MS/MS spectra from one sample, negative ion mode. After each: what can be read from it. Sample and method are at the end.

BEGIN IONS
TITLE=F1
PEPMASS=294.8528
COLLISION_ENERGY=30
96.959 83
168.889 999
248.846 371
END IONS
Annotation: Likely inorganic or metal-containing ion.

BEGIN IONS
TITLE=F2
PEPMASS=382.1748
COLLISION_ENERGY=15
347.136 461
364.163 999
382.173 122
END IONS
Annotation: C16H24N5O6-; most likely C16H25N5O6 as [M-H]-. No structure assigned. Likely class: Polypeptides.
Ranked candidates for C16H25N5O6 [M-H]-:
- CCC(C)C(NC(=O)C(Cc1cnc[nH]1)NC(=O)C(N)CC(=O)O)C(=O)O 0.05
- CC(C)CC(NC(=O)C(Cc1cnc[nH]1)NC(=O)C(N)CC(=O)O)C(=O)O 0.03
- CCC(C)C(NC(=O)C(N)CC(=O)O)C(=O)NC(Cc1cnc[nH]1)C(=O)O 0.03
- other 0.89
Annotated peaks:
- 347.136 C16H19N4O5- (loss of H2O + NH3)
- 364.163 C16H22N5O5- (loss of H2O)
- 382.173 precursor

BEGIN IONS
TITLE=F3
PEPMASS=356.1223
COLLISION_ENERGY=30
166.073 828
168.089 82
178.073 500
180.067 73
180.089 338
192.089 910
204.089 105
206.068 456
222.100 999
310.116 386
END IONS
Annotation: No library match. Formula candidates: C12H22NO11- 0.25. Losses from the precursor: CH2O2 to 310.116, C6H8O6 to 180.089.

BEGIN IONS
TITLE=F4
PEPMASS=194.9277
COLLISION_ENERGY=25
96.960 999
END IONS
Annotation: Likely inorganic or metal-containing ion. This scan alone may not settle the call.

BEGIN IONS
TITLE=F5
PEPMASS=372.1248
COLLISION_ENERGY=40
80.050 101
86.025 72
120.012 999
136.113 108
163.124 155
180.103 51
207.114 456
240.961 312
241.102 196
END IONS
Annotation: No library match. No confident formula. By mass alone: 136.113 C9H14N-, 86.025 C3H4NO2-, 80.050 C5H6N-.

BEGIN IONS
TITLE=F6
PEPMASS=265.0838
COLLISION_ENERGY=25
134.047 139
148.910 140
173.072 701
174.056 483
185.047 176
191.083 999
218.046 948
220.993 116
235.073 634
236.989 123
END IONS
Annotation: Best ion formula, uncertain: C12H13N2O5-.
Annotated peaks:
- 134.047 C4H8NO4-
- 173.072 C10H9N2O- (loss of C2H4O4)
- 174.056 C10H8NO2- (loss of C2H5NO3)
- 185.047 C11H7NO2-•
- 191.083 C10H11N2O2- (loss of C2H2O3)
- 218.046 C11H8NO4- (loss of CH5NO)
- 235.073 C11H11N2O4- (loss of CH2O)

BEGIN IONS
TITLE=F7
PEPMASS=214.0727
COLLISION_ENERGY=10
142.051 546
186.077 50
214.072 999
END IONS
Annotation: C9H12NO5-; most likely C9H13NO5 as [M-H]-. No structure assigned.
Annotated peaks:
- 142.051 C6H8NO3- (loss of C3H4O2)
- 186.077 C8H12NO4- (loss of CO)
- 214.072 precursor

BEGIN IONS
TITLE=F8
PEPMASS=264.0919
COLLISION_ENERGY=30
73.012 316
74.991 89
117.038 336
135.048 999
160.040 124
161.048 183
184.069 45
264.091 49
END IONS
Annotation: C10H18NO5S-; most likely C10H19NO5S as [M-H]-. No structure assigned. This scan alone may not settle the call.
Annotated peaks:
- 73.012 C3H5S-
- 74.991 C2H3OS-
- 117.038 C5H9OS-
- 135.048 C5H11O2S-
- 160.040 C9H6NO2-
- 161.048 C9H7NO2-•
- 264.091 precursor

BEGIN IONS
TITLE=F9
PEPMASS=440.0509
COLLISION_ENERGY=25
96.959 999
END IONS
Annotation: Likely inorganic or metal-containing ion.

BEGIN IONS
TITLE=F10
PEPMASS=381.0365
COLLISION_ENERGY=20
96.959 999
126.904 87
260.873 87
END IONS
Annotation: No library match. Formula candidates: C10H13N4O10S- 0.08.

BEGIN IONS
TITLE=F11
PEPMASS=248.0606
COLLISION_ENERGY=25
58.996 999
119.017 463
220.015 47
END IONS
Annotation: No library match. Formula candidates: C9H14NO5S- 0.84. Top candidate: [M-H]- of C9H15NO5S. If C9H14NO5S-: fragments: 119.017 C4H7O2S-, 58.996 C2H3S-. Losses from the precursor: C5H7NO3 to 119.017.

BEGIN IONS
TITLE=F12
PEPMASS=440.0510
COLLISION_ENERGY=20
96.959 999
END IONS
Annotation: Likely inorganic or metal-containing ion. This scan alone may not settle the call.

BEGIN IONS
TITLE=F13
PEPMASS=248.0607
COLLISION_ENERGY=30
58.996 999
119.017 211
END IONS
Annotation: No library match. Formula candidates: C9H14NO5S- 0.82. Top candidate: [M-H]- of C9H15NO5S. If C9H14NO5S-: peaks explained: 119.017 C4H7O2S-, 58.996 C2H3S-. Losses from the precursor: C5H7NO3 to 119.017.

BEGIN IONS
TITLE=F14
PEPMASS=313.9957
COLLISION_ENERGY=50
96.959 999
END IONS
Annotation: Likely inorganic or metal-containing ion.

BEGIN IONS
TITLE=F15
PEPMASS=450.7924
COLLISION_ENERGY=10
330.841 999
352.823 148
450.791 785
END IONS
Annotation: Likely inorganic or metal-containing ion.

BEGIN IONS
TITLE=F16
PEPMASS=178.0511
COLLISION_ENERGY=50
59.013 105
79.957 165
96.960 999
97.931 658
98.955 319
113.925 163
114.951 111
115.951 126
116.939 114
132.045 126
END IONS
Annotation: Best ion formula, uncertain: C9H8NO3-. The call may need more than this one scan. Some main peaks are unassigned, so the spectrum may be mixed.

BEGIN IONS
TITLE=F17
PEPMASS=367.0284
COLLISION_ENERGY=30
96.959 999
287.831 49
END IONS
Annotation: Likely inorganic or metal-containing ion.

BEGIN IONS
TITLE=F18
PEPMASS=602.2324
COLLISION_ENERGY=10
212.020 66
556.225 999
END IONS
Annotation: Best ion formula, uncertain: C23H40NO17-.
Annotated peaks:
- 212.020 C8H6NO6-
- 556.225 C22H38NO15- (loss of CH2O2)

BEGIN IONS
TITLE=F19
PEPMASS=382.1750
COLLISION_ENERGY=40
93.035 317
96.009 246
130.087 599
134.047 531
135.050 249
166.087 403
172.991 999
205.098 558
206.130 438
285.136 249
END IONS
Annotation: Best ion formula, uncertain: C16H24N5O6-.
Annotated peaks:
- 93.035 C6H5O-
- 96.009 C4H2NO2-
- 130.087 C6H12NO2-
- 166.087 C9H12NO2-
- 205.098 C11H13N2O2-
- 206.130 C11H16N3O-

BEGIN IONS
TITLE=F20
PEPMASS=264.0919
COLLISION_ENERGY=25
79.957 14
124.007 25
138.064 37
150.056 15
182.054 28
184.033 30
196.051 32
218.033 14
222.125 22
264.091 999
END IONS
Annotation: Composition C10H18NO5S-; not identified further. This scan alone may not settle the call.

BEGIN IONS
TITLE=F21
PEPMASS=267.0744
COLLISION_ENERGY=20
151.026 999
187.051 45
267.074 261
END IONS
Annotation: Best ion formula, uncertain: C10H11N4O5-.
Annotated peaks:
- 151.026 C5H3N4O2-
- 267.074 precursor

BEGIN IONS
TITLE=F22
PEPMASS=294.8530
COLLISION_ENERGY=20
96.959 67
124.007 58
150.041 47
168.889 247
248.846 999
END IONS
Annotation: Likely inorganic or metal-containing ion.

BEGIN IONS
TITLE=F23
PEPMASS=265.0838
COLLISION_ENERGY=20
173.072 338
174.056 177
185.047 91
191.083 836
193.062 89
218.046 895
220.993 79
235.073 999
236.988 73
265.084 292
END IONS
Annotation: Best ion formula, uncertain: C12H13N2O5-.
Annotated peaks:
- 173.072 C10H9N2O- (loss of C2H4O4)
- 174.056 C10H8NO2- (loss of C2H5NO3)
- 191.083 C10H11N2O2- (loss of C2H2O3)
- 193.062 C9H9N2O3- (loss of C3H4O2)
- 218.046 C11H8NO4- (loss of CH5NO)
- 235.073 C11H11N2O4- (loss of CH2O)
- 265.084 precursor

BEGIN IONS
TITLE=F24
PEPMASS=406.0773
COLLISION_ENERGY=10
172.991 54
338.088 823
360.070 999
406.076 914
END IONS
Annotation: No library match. Formula candidates: C18H16NO10- 0.49. Losses from the precursor: CH2O2 to 360.070.

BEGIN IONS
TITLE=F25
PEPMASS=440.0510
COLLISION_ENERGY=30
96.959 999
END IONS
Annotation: Likely inorganic or metal-containing ion.

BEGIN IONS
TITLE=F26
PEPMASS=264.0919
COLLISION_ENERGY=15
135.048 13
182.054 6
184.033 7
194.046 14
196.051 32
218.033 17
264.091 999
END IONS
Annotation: Composition C10H18NO5S-; not identified further. This scan alone may not settle the call.

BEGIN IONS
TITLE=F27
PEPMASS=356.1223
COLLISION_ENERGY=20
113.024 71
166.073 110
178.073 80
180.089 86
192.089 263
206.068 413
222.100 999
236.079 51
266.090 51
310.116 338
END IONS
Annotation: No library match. No confident formula. Losses from the precursor: CH2O2 to 310.116. By mass alone: 113.024 C5H5O3-.

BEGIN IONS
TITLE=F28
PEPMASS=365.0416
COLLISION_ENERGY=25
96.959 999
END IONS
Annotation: Likely inorganic or metal-containing ion. This scan alone may not settle the call.

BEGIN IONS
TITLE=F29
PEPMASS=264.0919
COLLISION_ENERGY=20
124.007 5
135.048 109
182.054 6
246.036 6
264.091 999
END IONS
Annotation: C10H18NO5S-; most likely C10H19NO5S as [M-H]-. No structure assigned. Likely class: Carboxylic acids and derivatives. This scan alone may not settle the call.
Annotated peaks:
- 124.007 C2H6NO3S-
- 135.048 C5H11O2S-
- 264.091 precursor

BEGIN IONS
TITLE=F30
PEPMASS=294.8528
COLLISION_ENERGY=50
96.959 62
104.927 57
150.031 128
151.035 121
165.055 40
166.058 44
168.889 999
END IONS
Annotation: Likely inorganic or metal-containing ion.

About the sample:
Species named by the depositors: Homo sapiens
Project: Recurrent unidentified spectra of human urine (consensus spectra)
